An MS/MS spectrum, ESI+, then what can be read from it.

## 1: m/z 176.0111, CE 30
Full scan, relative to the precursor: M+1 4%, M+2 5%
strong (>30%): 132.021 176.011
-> C7H7KNO2+; most likely C7H7NO2 as [M+K]+. No structure assigned. This ion alone may not settle the call. RT 7.3 min.
Peak formulas, by exact mass: 132.021 C6H7KN+ (loss of CO2); 176.011 precursor

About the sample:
Species: Arabidopsis thaliana
Acquired on: Thermo Q Exactive HF hybrid Orbitrap
Material: plant tissue
Method: HILIC amide, positive mode
Title: Arabidopsis Nit1 knockout metabolomics
